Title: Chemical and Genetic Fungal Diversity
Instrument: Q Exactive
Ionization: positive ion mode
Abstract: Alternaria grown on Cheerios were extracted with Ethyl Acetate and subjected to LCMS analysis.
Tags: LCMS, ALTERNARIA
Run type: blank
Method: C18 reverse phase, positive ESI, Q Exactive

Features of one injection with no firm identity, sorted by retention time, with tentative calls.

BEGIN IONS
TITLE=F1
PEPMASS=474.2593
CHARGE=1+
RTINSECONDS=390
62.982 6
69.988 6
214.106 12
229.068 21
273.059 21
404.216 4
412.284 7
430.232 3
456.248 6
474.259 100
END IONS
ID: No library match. Formula: undetermined. Mass differences fit H2O to 456.248.

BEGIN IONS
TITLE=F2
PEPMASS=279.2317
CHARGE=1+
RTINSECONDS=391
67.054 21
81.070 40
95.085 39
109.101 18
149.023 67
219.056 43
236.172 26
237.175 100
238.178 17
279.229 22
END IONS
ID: Ion formula C18H31O2+; adduct and structure open.

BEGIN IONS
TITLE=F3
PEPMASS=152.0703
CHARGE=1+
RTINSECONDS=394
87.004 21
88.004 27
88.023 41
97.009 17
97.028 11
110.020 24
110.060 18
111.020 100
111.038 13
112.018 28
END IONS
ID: Tentative composition C8H10NO2+. Much of the strong signal is not assigned to this ion.

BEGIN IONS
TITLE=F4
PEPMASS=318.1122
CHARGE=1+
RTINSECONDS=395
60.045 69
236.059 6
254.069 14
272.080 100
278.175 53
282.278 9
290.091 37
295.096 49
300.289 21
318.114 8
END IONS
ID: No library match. Formula: undetermined. Low-mass fragments fit 60.045 C2H6NO+.

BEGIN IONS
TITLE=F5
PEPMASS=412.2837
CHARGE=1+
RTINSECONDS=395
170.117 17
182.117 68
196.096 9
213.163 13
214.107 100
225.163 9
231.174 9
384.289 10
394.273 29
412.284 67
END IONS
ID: Ion formula C26H38NO3+; adduct and structure open. Likely class: Prenol lipids.
Peak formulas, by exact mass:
  170.117: C9H16NO2+
  182.117: C10H16NO2+
  196.096: C10H14NO3+
  213.163: C16H21+ (C10H17NO3 lost)
  225.163: C17H21+ (C9H17NO3 lost)
  231.174: C16H23O+ (C10H15NO2 lost)
  384.289: C25H38NO2+ (CO lost)
  394.273: C26H36NO2+ (H2O lost)
  412.284: C26H38NO3+ (precursor)

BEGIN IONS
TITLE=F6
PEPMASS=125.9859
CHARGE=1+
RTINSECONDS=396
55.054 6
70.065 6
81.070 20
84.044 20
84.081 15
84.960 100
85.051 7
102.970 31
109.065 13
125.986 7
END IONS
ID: Reads as calcium adduct ion (CaC3H4NO2+).

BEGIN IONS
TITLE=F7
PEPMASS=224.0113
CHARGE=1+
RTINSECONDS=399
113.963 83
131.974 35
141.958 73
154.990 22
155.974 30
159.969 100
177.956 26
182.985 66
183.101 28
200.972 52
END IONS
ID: Reads as iron adduct ion (FeC7H10N3O2+).

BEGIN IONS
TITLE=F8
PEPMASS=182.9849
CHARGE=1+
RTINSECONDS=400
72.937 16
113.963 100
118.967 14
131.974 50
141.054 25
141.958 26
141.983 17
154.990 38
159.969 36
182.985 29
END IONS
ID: Reads as iron adduct ion (FeC5H7N2O2+). A better scan would help confirm this.

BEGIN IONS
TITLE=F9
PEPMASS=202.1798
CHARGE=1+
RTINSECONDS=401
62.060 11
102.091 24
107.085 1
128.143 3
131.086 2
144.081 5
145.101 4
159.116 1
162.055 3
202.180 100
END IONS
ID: Likely formula C11H23NO2 ([M+H]+, ion C11H24NO2+).
Peak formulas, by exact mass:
  62.060: C2H8NO+ (C9H16O lost)
  102.091: C5H12NO+ (C6H12O lost)
  107.085: C8H11+ (C3H13NO2 lost)
  128.143: C8H18N+ (C3H6O2 lost)
  202.180: C11H24NO2+ (precursor)
Structure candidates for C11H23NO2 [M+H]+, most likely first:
  4-Hydroxy-1-(2-hydroxyethyl)-2,2,6,6-tetramethylpiperidine, CC1(C)CC(O)CC(C)(C)N1CCO 0.39
  not listed 0.61

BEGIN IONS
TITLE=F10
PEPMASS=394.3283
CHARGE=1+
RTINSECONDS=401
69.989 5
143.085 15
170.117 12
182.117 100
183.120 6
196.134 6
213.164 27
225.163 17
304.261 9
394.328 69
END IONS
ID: Tentative composition C22H45NNaO3+. This ion alone may not settle the call.

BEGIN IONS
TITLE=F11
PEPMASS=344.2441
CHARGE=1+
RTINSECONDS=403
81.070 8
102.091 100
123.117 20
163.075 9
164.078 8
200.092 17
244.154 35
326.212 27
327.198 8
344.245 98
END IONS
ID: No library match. Formula: undetermined. Low-mass fragments fit 123.117 C9H15+, 102.091 C5H12NO+, 81.070 C6H9+.

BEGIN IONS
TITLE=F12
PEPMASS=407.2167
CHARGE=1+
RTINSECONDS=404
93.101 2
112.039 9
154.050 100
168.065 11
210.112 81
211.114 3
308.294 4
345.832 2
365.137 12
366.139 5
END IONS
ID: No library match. Candidate ion formulas, none certain: C21H31N2O6+, score 0.36. Low-mass fragments fit 168.065 C8H10NO3+, 154.050 C7H8NO3+, 112.039 C5H6NO2+.

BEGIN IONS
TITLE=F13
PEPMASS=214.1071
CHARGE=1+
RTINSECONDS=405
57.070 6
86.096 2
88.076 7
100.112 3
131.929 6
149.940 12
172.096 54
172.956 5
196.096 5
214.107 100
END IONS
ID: Likely formula C10H15NO4 ([M+H]+, ion C10H16NO4+).
Peak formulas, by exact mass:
  57.070: C4H9+ (C6H7NO4 lost)
  86.096: C5H12N+ (C5H4O4 lost)
  88.076: C4H10NO+ (C6H6O3 lost)
  100.112: C6H14N+ (C4H2O4 lost)
  172.096: C8H14NO3+ (C2H2O lost)
  196.096: C10H14NO3+ (H2O lost)
  214.107: C10H16NO4+ (precursor)

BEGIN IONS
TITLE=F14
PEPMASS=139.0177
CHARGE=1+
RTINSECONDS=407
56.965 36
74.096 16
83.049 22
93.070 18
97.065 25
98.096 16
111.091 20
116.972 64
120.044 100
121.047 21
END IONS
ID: Reads as calcium adduct ion (CaC4H7N2O+). A better scan would help confirm this.

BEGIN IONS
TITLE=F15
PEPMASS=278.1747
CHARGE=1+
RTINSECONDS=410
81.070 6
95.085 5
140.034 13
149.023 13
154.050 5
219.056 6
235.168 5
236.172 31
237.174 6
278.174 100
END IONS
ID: Likely formula C16H23NO3 ([M+H]+, ion C16H24NO3+).
Peak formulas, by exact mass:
  81.070: C6H9+ (C10H15NO3 lost)
  95.085: C7H11+ (C9H13NO3 lost)
  140.034: C6H6NO3+ (C10H18 lost)
  149.023: C8H5O3+ (C8H19N lost)
  154.050: C7H8NO3+ (C9H16 lost)
  235.168: C15H23O2+ (HNCO lost)
  278.174: C16H24NO3+ (precursor)
Structure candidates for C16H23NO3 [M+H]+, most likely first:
  Cordypyridone B, C=CC1(C)CC(C)CC(C)C1c1c(O)ccn(O)c1=O 0.11
  C=CCC1CC(C)CC(C)C1c1c(O)ccn(O)c1=O 0.04
  CC1CC(C)C2c3c(ccn(O)c3=O)OC(C)C2(C)C1 0.03
  not listed 0.82

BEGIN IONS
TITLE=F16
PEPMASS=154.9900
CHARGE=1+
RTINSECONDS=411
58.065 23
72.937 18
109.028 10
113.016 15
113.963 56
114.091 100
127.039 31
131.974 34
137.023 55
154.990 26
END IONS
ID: Reads as iron adduct ion (FeC4H7N2O+).

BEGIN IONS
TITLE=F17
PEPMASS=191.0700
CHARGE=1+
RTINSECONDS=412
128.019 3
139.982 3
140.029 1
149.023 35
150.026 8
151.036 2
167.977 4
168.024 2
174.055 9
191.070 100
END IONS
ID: Ion formula C11H11O3+; adduct and structure open. A better scan would help confirm this.
Peak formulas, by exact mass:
  149.023: C8H5O3+ (C3H6 lost)
  191.070: C11H11O3+ (precursor)
Structure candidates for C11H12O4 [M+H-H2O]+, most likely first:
  2-propoxycarbonylbenzoic acid, CCCOC(=O)c1ccccc1C(=O)O 0.36
  not listed 0.64

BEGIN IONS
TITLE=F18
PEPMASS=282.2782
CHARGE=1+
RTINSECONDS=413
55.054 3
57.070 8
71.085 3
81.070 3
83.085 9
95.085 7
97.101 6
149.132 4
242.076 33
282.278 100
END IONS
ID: Ion formula C18H36NO+; adduct and structure open. Likely class: Fatty Acyls.
Peak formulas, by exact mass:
  55.054: C4H7+
  57.070: C4H9+
  71.085: C5H11+
  81.070: C6H9+
  83.085: C6H11+ (C12H25NO lost)
  95.085: C7H11+ (C11H25NO lost)
  97.101: C7H13+ (C11H23NO lost)
  149.132: C11H17+ (C7H19NO lost)
  282.278: C18H36NO+ (precursor)

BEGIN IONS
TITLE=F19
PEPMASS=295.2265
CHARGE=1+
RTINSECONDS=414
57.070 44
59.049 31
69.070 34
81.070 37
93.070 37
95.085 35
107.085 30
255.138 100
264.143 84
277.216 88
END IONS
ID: Likely formula C18H30O3 ([M+H]+, ion C18H31O3+).
Peak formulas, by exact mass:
  57.070: C4H9+
  59.049: C3H7O+
  69.070: C5H9+
  81.070: C6H9+
  93.070: C7H9+
  95.085: C7H11+
  107.085: C8H11+ (C10H20O3 lost)
  277.216: C18H29O2+ (H2O lost)

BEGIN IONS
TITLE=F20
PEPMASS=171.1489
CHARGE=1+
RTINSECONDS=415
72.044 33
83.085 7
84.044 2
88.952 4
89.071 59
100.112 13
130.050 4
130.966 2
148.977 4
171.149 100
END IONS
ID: Likely formula C9H18N2O ([M+H]+, ion C9H19N2O+).
Peak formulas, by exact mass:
  72.044: C3H6NO+ (C6H13N lost)
  83.085: C6H11+ (C3H8N2O lost)
  89.071: C3H9N2O+ (C6H10 lost)
  100.112: C6H14N+ (C3H5NO lost)
  171.149: C9H19N2O+ (precursor)
Structure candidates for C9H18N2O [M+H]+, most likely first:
  3-Cyclohexyl-1,1-dimethylurea, CN(C)C(=O)NC1CCCCC1 0.27
  not listed 0.73

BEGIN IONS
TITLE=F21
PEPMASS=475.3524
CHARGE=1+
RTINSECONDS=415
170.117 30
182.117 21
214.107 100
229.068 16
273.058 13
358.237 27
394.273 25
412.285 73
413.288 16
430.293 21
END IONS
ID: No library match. Candidate ion formulas, none certain: C28H47N2O4+, score 0.50. Top candidate: [M+H]+ of C28H46N2O4. If C28H47N2O4+: fragments: 412.285 C26H38NO3+, 394.273 C26H36NO2+, 358.237 C22H32NO3+, 214.107 C10H16NO4+, 182.117 C10H16NO2+, 170.117 C9H16NO2+.

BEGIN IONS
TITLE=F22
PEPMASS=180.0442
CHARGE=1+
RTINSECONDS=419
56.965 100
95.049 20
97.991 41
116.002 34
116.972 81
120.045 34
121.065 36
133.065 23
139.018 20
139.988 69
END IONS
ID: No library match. Formula: undetermined.

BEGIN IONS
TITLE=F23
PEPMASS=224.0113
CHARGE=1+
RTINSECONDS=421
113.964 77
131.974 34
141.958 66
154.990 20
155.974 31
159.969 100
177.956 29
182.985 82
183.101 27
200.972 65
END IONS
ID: Reads as iron adduct ion (FeC7H10N3O2+).

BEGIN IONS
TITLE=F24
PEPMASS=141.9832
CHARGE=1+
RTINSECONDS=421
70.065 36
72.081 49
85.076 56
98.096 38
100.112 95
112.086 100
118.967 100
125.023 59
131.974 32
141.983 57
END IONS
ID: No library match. Formula: undetermined.

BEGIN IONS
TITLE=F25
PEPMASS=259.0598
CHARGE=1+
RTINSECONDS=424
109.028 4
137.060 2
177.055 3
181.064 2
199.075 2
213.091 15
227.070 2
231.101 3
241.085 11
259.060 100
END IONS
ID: Tentative composition C14H11O5+.

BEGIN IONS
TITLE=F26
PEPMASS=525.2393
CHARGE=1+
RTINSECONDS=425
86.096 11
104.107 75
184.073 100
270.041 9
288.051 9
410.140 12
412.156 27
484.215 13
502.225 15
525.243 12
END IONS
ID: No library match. Formula: undetermined. Low-mass fragments fit 104.107 C5H14NO+, 86.096 C5H12N+.

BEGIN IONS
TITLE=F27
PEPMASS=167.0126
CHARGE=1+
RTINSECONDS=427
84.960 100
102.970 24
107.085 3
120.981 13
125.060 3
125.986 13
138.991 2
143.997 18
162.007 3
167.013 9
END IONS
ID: Reads as inorganic or metal-containing ion.

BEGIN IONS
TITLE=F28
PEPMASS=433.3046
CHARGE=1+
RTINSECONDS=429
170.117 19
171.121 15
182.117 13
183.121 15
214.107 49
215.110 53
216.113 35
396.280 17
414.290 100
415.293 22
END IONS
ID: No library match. Formula: undetermined. Low-mass fragments fit 170.117 C9H16NO2+.

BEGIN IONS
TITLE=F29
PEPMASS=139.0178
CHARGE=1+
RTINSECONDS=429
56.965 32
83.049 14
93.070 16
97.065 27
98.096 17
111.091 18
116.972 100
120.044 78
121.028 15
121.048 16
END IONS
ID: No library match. Formula: undetermined.

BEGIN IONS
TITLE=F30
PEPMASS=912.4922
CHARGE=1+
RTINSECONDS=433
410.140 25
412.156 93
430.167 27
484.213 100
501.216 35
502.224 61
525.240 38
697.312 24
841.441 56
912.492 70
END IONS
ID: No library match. Formula: undetermined.

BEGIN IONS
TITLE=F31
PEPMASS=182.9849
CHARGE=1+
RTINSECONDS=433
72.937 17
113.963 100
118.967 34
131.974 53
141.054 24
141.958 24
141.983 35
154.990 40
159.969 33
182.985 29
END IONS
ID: Reads as inorganic or metal-containing ion.

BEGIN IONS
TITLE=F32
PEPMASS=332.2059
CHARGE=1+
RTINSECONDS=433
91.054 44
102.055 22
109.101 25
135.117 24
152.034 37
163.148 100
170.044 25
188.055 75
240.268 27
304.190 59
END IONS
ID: Tentative composition C16H30NO6+. This spectrum alone may not be enough to confirm it.
Peak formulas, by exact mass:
  91.054: C7H7+
  102.055: C4H8NO2+
  109.101: C8H13+
  135.117: C10H15+ (C6H15NO6 lost)
  152.034: C7H6NO3+ (C9H24O3 lost)
  163.148: C12H19+ (C4H11NO6 lost)
  170.044: C7H8NO4+ (C9H22O2 lost)
  188.055: C7H10NO5+ (C9H20O lost)

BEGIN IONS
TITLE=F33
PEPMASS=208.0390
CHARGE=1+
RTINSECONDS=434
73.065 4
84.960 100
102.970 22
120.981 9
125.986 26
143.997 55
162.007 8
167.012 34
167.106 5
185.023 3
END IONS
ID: Reads as calcium adduct ion (CaC7H10N3O2+). A better scan would help confirm this.

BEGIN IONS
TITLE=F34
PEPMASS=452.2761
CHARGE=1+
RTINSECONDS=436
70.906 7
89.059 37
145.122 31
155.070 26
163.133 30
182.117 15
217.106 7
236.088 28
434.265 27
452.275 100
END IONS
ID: Tentatively Antibiotic PF 1052, CCC(C)C1C(=O)C(=C(O)C2C3C(C)CC(C)CC3C=CC2C2(C)OC2C)C(=O)N1C or a related isomer (C26H39NO4, [M+Na]+).
Peak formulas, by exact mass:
  145.122: C8H17O2+
  155.070: C8H11O3+
  163.133: C8H19O3+
  182.117: C10H16NO2+
  217.106: C11H16NNaO2+•
  434.265: C26H37NNaO3+ (H2O lost)
  452.275: C26H39NNaO4+ (precursor)
Structure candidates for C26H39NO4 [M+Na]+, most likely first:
  Antibiotic PF 1052, CCC(C)C1C(=O)C(=C(O)C2C3C(C)CC(C)CC3C=CC2C2(C)OC2C)C(=O)N1C 0.55
  CC1=CC2CC(C)CC(C)C2C(C(=O)C2=C(O)C(C(C)C)N(C)C2=O)C1C1(C)OC1C 0.06
  C=C(C(C)O)C1C=CC2CC(C)CC(C)C2C1C(O)=C1C(=O)C(C(C)CC)N(C)C1=O 0.04
  not listed 0.35
